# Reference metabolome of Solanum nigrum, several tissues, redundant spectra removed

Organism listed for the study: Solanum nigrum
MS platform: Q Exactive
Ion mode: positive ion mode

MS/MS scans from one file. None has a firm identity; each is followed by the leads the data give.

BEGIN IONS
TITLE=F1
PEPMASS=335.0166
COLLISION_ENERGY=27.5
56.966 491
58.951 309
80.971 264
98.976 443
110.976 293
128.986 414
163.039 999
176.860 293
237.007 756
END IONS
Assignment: Likely inorganic or metal-containing ion.

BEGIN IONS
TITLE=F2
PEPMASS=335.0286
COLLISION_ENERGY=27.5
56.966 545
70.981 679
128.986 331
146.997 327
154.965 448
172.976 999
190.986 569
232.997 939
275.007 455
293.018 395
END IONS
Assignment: Likely calcium adduct ion: CaC10H15O10+.

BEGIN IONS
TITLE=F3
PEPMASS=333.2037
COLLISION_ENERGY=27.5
67.055 16 C5H7+
79.055 13 C6H7+
81.071 16 C6H9+
91.055 13 C7H7+
98.985 214
100.988 10
105.070 11 C8H9+
133.101 11 C10H13+
176.989 32
333.204 999 C18H30NaO4+ precursor
END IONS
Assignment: Tentative composition C18H30NaO4+.

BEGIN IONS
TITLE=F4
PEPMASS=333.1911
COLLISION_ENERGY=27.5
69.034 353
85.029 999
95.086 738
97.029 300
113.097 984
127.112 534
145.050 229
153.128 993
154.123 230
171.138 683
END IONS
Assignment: Precursor loses C6H10O5 to 171.138, C6H12O6 to 153.128. Small ions: 171.138 C10H19O2+, 154.123 C9H16NO+, 153.128 C10H17O+, 145.050 C6H9O4+, 127.112 C8H15O+, 113.097 C7H13O+, 97.029 C5H5O2+, 95.086 C7H11+, 85.029 C4H5O2+. Formula: undetermined. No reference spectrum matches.

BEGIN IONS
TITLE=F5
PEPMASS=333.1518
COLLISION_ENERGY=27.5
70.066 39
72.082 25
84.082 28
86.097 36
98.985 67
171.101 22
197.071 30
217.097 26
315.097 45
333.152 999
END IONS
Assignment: Precursor loses C6H10O5 to 171.101. Small ions: 86.097 C5H12N+, 84.082 C5H10N+. Commonly read as 86.097 (leucine or isoleucine immonium), 84.082 (lysine or pipecolate immonium), though other structures fit. Formula: undetermined. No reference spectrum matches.

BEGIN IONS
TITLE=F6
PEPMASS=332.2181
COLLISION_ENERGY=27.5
60.045 200 C2H6NO+
84.045 89 C4H6NO+
86.097 812 C5H12N+
87.056 139 C3H7N2O+
98.985 47
128.107 101 C7H14NO+
132.102 60 C6H14NO2+
173.129 999 C8H17N2O2+ loss of C7H13NO3
201.124 353 C9H17N2O3+ loss of C6H13NO2
314.196 51
END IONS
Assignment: [M+H]+ of C15H29N3O5; a weak lead is Ser-Ile-Leu, CCC(C)C(NC(=O)C(N)CO)C(=O)NC(CC(C)C)C(=O)O or something close to it. Likely class: Carboxylic acids and derivatives.
Possible structures for C15H29N3O5 [M+H]+ (probability): Ser-Ile-Ile, CCC(C)C(NC(=O)C(NC(=O)C(N)CO)C(C)CC)C(=O)O: 0.16 | Ser-Ile-Leu, CCC(C)C(NC(=O)C(N)CO)C(=O)NC(CC(C)C)C(=O)O: 0.10 | Ser-Leu-Leu, CC(C)CC(NC(=O)C(CC(C)C)NC(=O)C(N)CO)C(=O)O: 0.04 | Ser-Leu-Ile, CCC(C)C(NC(=O)C(CC(C)C)NC(=O)C(N)CO)C(=O)O: 0.04 | none of these: 0.66

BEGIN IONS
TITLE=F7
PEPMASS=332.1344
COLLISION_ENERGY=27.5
69.034 60 C4H5O+
85.029 69 C4H5O2+
108.081 999 C7H10N+
124.076 155 C7H10NO+
134.060 98 C8H8NO+ loss of C6H14O7
136.076 144 C8H10NO+ loss of C6H12O7
152.071 708 C8H10NO2+ loss of C6H12O6
170.081 75 C8H12NO3+ loss of C6H10O5
314.123 396 C14H20NO7+ loss of H2O
332.134 674 C14H22NO8+ precursor
END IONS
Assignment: [M+H]+ of C14H21NO8; a weak lead is Pyridoxine + O-Hex, Cc1ncc(COC2OC(CO)C(O)C(O)C2O)c(CO)c1O or something close to it. Likely class: Pyridines and derivatives.
Possible structures for C14H21NO8 [M+H]+ (probability): Pyridoxine + O-Hex, Cc1ncc(COC2OC(CO)C(O)C(O)C2O)c(CO)c1O: 0.24 | Cc1ncc(COCC2OC(O)C(O)C(O)C2O)c(CO)c1O: 0.06 | Cc1ncc(COC2(CO)OC(CO)C(O)C2O)c(CO)c1O: 0.04 | none of these: 0.66

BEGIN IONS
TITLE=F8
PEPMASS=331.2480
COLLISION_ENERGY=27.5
67.055 400 C5H7+
79.055 223 C6H7+
81.071 376 C6H9+
93.070 303 C7H9+
95.086 328 C7H11+
98.985 999
107.086 206 C8H11+
121.101 303 C9H13+
135.117 187 C10H15+ loss of C8H20O5
277.216 352 C18H29O2+ loss of 3 H2O
END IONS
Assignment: Likely formula C18H34O5 ([M+H]+, ion C18H35O5+).

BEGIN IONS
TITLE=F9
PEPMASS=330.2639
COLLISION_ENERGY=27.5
55.055 154 C4H7+
67.055 493 C5H7+
79.055 171 C6H7+
81.071 356 C6H9+
93.071 183 C7H9+
95.086 145 C7H11+
98.985 999
109.102 319 C8H13+
173.117 487 C9H17O3+ loss of C9H19NO
277.216 158
END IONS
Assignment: Composition C18H36NO4+; not identified further.

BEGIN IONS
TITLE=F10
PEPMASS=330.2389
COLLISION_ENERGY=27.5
72.082 999 C4H10N+
86.061 116 C4H8NO+
86.097 457 C5H12N+
98.985 148
171.149 253 C9H19N2O+ loss of C7H13NO3
185.165 249 C10H21N2O+ loss of C6H11NO3
198.113 279 C10H16NO3+ loss of C6H16N2O
199.144 180 C10H19N2O2+ loss of C6H13NO2
213.160 164 C11H21N2O2+ loss of C5H11NO2
216.123 376 C10H18NO4+ loss of C6H14N2
END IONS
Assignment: [M+H]+ of C16H31N3O4; a weak lead is Ile-Val-Val, CCC(C)C(N)C(=O)NC(C(=O)NC(C(=O)O)C(C)C)C(C)C or something close to it.

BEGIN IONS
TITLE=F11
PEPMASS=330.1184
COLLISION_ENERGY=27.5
70.066 145
86.097 137
98.985 999
116.071 139
161.060 69 C10H9O2+ loss of C4H11NO6
163.039 304 C9H7O3+ loss of C5H13NO5
189.055 79 C11H9O3+ loss of C3H11NO5
193.050 145 C10H9O4+ loss of C4H11NO4
235.060 101 C12H11O5+ loss of C2H9NO3
295.081 403 C14H15O7+ loss of H2O + NH3
END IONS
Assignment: Likely formula C14H16O8 ([M+NH4]+, ion C14H20NO8+).

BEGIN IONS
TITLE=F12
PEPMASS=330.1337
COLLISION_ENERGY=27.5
70.066 323 C4H8N+
98.985 880
116.071 336 C5H10NO2+
122.060 266 C7H8NO+
145.029 271 C9H5O2+ loss of C9H15NO3
177.055 363 C10H9O3+ loss of C8H11NO2
187.144 256
255.102 409 C16H15O3+ loss of C2H5NO2
284.128 521 C17H18NO3+ loss of CH2O2
312.123 999 C18H18NO4+ loss of H2O
END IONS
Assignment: Likely formula C18H19NO5 ([M+H]+, ion C18H20NO5+).

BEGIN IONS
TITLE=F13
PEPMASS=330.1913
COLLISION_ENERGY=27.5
69.071 172 C5H9+
72.082 999 C4H10N+
86.061 185 C4H8NO+
86.097 206 C5H12N+
98.985 137
171.149 333
185.165 113
198.113 434 C10H16NO3+ loss of C6H12O3
199.144 236
216.123 589 C10H18NO4+ loss of C6H10O2
END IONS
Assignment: Likely formula C16H27NO6 ([M+H]+, ion C16H28NO6+).

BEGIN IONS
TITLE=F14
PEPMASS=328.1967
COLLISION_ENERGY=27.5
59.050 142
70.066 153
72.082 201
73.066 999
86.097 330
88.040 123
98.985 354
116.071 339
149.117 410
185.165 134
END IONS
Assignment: Small ions: 149.117 C7H17O3+, 116.071 C5H10NO2+, 88.040 C3H6NO2+, 86.097 C5H12N+. Commonly read as 86.097 (leucine or isoleucine immonium), though other structures fit. Formula: undetermined. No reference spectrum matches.

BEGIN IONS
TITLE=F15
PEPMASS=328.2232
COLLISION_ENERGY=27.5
55.055 46 C4H7+
70.066 370 C4H8N+
72.082 561 C4H10N+
84.081 51 C5H10N+
86.097 764 C5H12N+
98.985 316
116.071 999 C5H10NO2+
129.103 40 C6H13N2O+ loss of C10H17NO3
185.165 370 C10H21N2O+ loss of C6H9NO3
213.160 221 C11H21N2O2+ loss of C5H9NO2
END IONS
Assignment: [M+H]+ of C16H29N3O4; a weak lead is Leu-Val-Pro, CC(C)CC(N)C(=O)NC(C(=O)N1CCCC1C(=O)O)C(C)C or something close to it. Likely class: Carboxylic acids and derivatives.
Possible structures for C16H29N3O4 [M+H]+ (probability): Ile-Val-Pro, CCC(C)C(N)C(=O)NC(C(=O)N1CCCC1C(=O)O)C(C)C: 0.10 | Val-Ile-Pro, CCC(C)C(NC(=O)C(N)C(C)C)C(=O)N1CCCC1C(=O)O: 0.08 | Leu-Val-Pro, CC(C)CC(N)C(=O)NC(C(=O)N1CCCC1C(=O)O)C(C)C: 0.06 | Val-Leu-Pro, CC(C)CC(NC(=O)C(N)C(C)C)C(=O)N1CCCC1C(=O)O: 0.04 | none of these: 0.72

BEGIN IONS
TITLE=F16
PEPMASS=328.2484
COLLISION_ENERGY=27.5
67.055 274 C5H7+
79.055 210 C6H7+
81.071 189 C6H9+
91.055 162 C7H7+
93.071 211 C7H9+
95.086 124 C7H11+
98.985 999
107.086 149 C8H11+
109.102 159 C8H13+
119.086 137 C9H11+
END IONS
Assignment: Likely formula C18H30O4 ([M+NH4]+, ion C18H34NO4+).

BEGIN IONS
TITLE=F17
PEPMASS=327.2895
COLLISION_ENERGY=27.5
67.055 108 C5H7+
69.071 223 C5H9+
81.071 471 C6H9+
93.070 136 C7H9+
95.086 296 C7H11+
98.985 999
107.086 134 C8H11+
109.102 152 C8H13+
123.117 129 C9H15+
174.992 140
END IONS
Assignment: Likely formula C20H38O3 ([M+H]+, ion C20H39O3+).

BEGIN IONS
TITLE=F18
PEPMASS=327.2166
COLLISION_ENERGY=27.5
55.055 192 C4H7+
81.071 255 C6H9+
83.086 128 C6H11+
97.102 211 C7H13+
98.985 999
125.096 198 C8H13O+
174.992 165
189.112 191 C9H17O4+ loss of C9H14O
291.195 363 C18H27O3+ loss of 2 H2O
309.206 170 C18H29O4+ loss of H2O
END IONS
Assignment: Likely formula C18H30O5 ([M+H]+, ion C18H31O5+).

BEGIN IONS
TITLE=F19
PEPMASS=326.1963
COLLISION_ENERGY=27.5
85.029 88 C4H5O2+
93.070 63 C7H9+
98.985 214
108.081 205 C7H10N+
122.097 111 C8H12N+
150.128 234 C10H16N+ loss of C7H12O5
151.136 88
152.143 80 C10H18N+ loss of C7H10O5
282.170 999 C15H24NO4+ loss of C2H4O
326.196 713 C17H28NO5+ precursor
END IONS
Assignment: Tentative composition C17H28NO5+. The call may need more than this one scan.

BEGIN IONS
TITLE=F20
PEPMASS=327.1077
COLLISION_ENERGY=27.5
85.029 299 C4H5O2+
91.055 441 C7H7+
97.029 62 C5H5O2+
98.985 945
119.050 999 C8H7O+
127.039 58 C6H7O3+
145.050 57 C6H9O4+ loss of C9H10O4
147.044 655 C9H7O2+ loss of C6H12O6
165.055 390 C9H9O3+ loss of C6H10O5
174.992 160
END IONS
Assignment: [M+H]+ of C15H18O8; a weak lead is Coumaroyl Hexoside, O=C(C=Cc1ccc(O)cc1)OC1OC(CO)C(O)C(O)C1O or something close to it.

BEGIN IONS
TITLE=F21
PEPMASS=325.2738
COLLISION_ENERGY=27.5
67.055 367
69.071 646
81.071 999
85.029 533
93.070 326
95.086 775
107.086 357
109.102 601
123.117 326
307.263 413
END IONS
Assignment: Precursor loses H2O to 307.263. Small ions: 123.117 C9H15+, 109.102 C8H13+, 107.086 C8H11+, 95.086 C7H11+, 93.070 C7H9+, 85.029 C4H5O2+, 81.071 C6H9+. Formula: undetermined. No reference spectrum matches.

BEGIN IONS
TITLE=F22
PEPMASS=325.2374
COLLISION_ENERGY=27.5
67.055 999 C5H7+
79.055 599 C6H7+
81.071 969 C6H9+
93.071 829 C7H9+
95.086 905 C7H11+
107.086 460 C8H11+
121.102 580 C9H13+
135.117 536 C10H15+ loss of C9H18O4
215.180 598 C16H23+ loss of C3H10O4
233.190 912 C16H25O+ loss of C3H8O3
END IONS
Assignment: Probably MG 16:3, C19H32O4, as [M+H]+.

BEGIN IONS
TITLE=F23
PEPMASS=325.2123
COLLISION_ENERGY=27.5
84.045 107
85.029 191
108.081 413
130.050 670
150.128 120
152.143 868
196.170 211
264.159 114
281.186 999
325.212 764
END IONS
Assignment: Precursor loses C5H7NO3 to 196.170. Small ions: 152.143 C10H18N+, 150.128 C10H16N+, 130.050 C5H8NO3+, 108.081 C7H10N+, 85.029 C4H5O2+, 84.045 C4H6NO+. Formula: undetermined. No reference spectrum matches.

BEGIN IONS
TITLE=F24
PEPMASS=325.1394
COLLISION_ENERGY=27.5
69.034 152 C4H5O+
71.050 60 C4H7O+
81.034 191 C5H5O+
99.045 74 C5H7O2+
145.076 71 C9H9N2+ loss of C6H12O6
147.092 86 C9H11N2+ loss of C6H10O6
173.071 111 C10H9N2O+ loss of C5H12O5
191.082 999 C10H11N2O2+ from *n1c(=O)c(=O)[nH]c2cc(C)c(C)cc21
307.129 360 C15H19N2O5+ loss of H2O
325.140 348 C15H21N2O6+ precursor
END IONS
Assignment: [M+H]+ of C15H20N2O6, probably Quinoxalinedione + 2Methyl +, Cc1cc2[nH]c(=O)c(=O)n(CC(O)C(O)C(O)CO)c2cc1C. Likely class: Diazanaphthalenes.
Possible structures for C15H20N2O6 [M+H]+ (probability): Quinoxalinedione + 2Methyl +, Cc1cc2[nH]c(=O)c(=O)n(CC(O)C(O)C(O)CO)c2cc1C: 0.82 | none of these: 0.18

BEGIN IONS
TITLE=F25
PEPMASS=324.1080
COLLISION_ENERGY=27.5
70.066 28
81.071 23
84.081 21
85.029 32
85.065 28
120.081 29
127.076 55 C7H11O2+ loss of C8H7NO5
162.055 999 C9H8NO2+ loss of C6H10O5
208.083 24
END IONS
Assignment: Likely formula C15H17NO7 ([M+H]+, ion C15H18NO7+).

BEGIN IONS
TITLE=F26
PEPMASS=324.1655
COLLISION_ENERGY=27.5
71.050 424 C4H7O+
101.024 238 C4H5O3+
115.039 372 C5H7O3+
129.019 239 C5H5O4+ loss of C8H21NO4
143.034 430 C6H7O4+ loss of C7H19NO4
157.013 376 C6H5O5+ loss of C7H21NO3
189.040 999
207.050 292 C7H11O7+ loss of C6H15NO
253.107 362 C13H17O5+ loss of H9NO3
271.118 488 C13H19O6+ loss of 2 H2O + NH3
END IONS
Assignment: Tentative composition C13H26NO8+. The call may need more than this one scan.

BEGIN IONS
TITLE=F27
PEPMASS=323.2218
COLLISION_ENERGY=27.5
55.055 200 C4H7+
62.061 342
67.055 171 C5H7+
69.071 143 C5H9+
79.055 167 C6H7+
81.071 181 C6H9+
93.070 158 C7H9+
97.102 157 C7H13+
291.196 999 C18H27O3+ loss of CH4O
305.211 181 C19H29O3+ loss of H2O
END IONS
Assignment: Tentatively the lipid FA 18:4;O2 methyl ester (C19H30O4, [M+H]+).

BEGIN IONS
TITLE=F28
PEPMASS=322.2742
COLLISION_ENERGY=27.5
62.061 999 C2H8NO+
67.055 154 C5H7+
79.055 108 C6H7+
81.071 170 C6H9+
93.071 139 C7H9+
95.086 136 C7H11+
107.086 89 C8H11+
121.102 56 C9H13+
261.221 63 C18H29O+ loss of C2H7NO
322.275 255 C20H36NO2+ precursor
END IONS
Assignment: Tentatively the lipid NAE 18:3 (C20H35NO2, [M+H]+).

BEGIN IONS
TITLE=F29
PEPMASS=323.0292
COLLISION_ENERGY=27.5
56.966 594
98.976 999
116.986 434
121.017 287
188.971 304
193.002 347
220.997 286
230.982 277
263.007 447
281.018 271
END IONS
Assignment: Likely calcium adduct ion: CaC9H15O10+.

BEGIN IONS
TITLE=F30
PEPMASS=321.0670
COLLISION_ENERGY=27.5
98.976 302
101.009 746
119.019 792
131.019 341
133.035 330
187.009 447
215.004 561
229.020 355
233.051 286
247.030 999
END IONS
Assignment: Formula: undetermined. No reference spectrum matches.
